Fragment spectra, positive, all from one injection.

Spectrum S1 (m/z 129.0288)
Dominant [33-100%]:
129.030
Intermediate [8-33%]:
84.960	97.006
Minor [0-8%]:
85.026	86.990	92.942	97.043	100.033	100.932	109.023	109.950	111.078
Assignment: Reads as inorganic or metal-containing ion. A better scan would help confirm this. (p = 0.68). RT 447 s.

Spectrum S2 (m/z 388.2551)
Dominant [33-100%]:
89.060 [C4H9O2+ (*CCOCCO)]	133.086 [C6H13O3+ (*CCOCCOCCO)]
Intermediate [8-33%]:
177.113 [C8H17O4+ (*CCOCCOCCOCCO)]
Minor [0-8%]:
70.062	73.064	89.095	131.071 [C6H11O3+]	134.091	175.097	193.087	195.123	218.946	221.136	239.144	239.161	302.950	342.024	371.228 [C16H35O9+ (NH3 lost)]
Assignment: [M+NH4]+ of C16H34O9, probably Octaethylene glycol, OCCOCCOCCOCCOCCOCCOCCOCCO. Likely class: Organooxygen compounds. (p = 0.87). RT 450 s.
Structure candidates for C16H34O9 [M+NH4]+, most likely first: Octaethylene glycol, OCCOCCOCCOCCOCCOCCOCCOCCO, p=0.87 | not listed, p=0.13

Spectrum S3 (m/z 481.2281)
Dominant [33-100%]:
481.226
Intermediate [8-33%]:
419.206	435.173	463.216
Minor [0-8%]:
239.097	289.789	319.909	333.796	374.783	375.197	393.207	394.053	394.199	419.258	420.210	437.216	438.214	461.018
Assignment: Neutral losses: H2O to 463.216. Ranked ion formulas (unconfirmed): C26H33N4O3S+ (71% of fragment height). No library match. RT 451 s.

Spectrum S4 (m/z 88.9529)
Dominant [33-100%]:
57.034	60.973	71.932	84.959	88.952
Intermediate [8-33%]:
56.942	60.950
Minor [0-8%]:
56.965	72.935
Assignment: Reads as inorganic or metal-containing ion. A better scan would help confirm this. (p = 0.62). RT 452 s.

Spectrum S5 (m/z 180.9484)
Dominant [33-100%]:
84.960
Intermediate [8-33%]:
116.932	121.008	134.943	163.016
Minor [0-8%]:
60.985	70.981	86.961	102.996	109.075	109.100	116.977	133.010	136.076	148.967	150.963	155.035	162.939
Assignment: Reads as inorganic or metal-containing ion. (p = 0.80). RT 454 s.

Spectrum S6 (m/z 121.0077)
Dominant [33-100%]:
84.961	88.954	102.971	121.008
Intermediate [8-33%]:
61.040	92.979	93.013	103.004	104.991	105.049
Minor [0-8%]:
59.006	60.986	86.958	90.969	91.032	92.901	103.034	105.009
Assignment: Reads as inorganic or metal-containing ion. (p = 0.80). RT 455 s.

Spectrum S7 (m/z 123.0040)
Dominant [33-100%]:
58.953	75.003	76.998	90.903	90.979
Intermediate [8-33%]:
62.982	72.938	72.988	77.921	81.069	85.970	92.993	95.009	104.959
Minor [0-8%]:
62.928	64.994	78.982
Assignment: Neutral losses: CO to 95.009, CH2O to 92.993, CH2O2 to 76.998, C2H4O2 to 62.982. No confident formula. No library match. RT 456 s.

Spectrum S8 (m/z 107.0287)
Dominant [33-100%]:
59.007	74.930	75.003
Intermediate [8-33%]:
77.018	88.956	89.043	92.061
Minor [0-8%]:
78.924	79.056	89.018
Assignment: Neutral losses: CH2O to 77.018, CH4O to 75.003. No confident formula. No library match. RT 458 s.

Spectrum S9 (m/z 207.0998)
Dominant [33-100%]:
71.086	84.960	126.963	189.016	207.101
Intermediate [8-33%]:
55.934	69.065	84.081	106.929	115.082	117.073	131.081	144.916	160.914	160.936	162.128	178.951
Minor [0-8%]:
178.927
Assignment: No confident formula. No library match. RT 463 s.

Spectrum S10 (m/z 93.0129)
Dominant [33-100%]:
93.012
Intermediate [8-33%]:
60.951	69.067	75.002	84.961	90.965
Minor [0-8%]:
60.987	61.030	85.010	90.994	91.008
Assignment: Neutral losses: H2O to 75.002, CH4O to 60.987. No confident formula. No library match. RT 464 s.

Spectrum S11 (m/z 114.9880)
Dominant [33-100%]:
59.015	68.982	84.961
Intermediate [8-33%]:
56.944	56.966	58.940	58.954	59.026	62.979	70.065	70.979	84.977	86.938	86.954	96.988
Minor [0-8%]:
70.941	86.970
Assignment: Reads as inorganic or metal-containing ion. A better scan would help confirm this. (p = 0.77). RT 465 s.

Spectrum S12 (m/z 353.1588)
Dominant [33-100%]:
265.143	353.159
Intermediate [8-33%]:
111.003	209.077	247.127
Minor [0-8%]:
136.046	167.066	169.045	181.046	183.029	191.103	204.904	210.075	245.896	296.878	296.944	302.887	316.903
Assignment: No confident formula. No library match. RT 466 s.

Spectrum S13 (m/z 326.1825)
Dominant [33-100%]:
89.023 [C3H5O3+]	89.060 [C4H9O2+]	133.087 [C6H13O3+]
Intermediate [8-33%]:
216.082	221.099	326.184 [C13H28NO8+ (precursor)]
Minor [0-8%]:
90.106	177.106	197.063	217.937	255.913	258.882	267.061	275.873	281.163	290.890	290.967	296.208
Assignment: Tentatively 1,3,6,9,12,15,18-heptaoxacycloicosan-2-one, O=C1OCCOCCOCCOCCOCCOCCO1 (C13H24O8, [M+NH4]+). A better scan would help confirm this. (p = 0.67). RT 468 s.
Structure candidates for C13H24O8 [M+NH4]+, most likely first: 1,3,6,9,12,15,18-heptaoxacycloicosan-2-one, O=C1OCCOCCOCCOCCOCCOCCO1, p=0.67 | not listed, p=0.33

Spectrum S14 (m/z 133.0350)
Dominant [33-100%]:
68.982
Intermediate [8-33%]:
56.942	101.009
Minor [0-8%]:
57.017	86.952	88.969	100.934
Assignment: Likely magnesium adduct ion: MgC3H9O4+. (p = 0.74). RT 469 s.

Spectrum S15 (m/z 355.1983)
Dominant [33-100%]:
73.028 [C3H5O2+]	89.060 [C4H9O2+]
Intermediate [8-33%]:
133.088	234.874
Minor [0-8%]:
87.044 [C4H7O2+]	89.024	109.067	134.089	139.078	177.111	183.058	195.121	247.020	269.208	274.120	278.957	282.886	319.837
Assignment: Tentatively O=C(O)CCOCCOCCOCCOCCOCCOCCO (C15H30O9, [M+H]+). A better scan would help confirm this. (p = 0.65). RT 469 s.
Structure candidates for C15H30O9 [M+H]+, most likely first: O=C(O)CCOCCOCCOCCOCCOCCOCCO, p=0.65 | not listed, p=0.35

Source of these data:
Organism: Mus musculus
Acquired on: 6545 Q-TOF LC/MS
Sample metadata: health: ARDS model; extract: chloroform-methanol-water (1:3:1); material: bronchoalveolar lavage fluid; latitude and longitude as deposited: 40.00 N, 83.02 W; treatment: LPS ARDS plus IL4 engineered EVs
Dataset: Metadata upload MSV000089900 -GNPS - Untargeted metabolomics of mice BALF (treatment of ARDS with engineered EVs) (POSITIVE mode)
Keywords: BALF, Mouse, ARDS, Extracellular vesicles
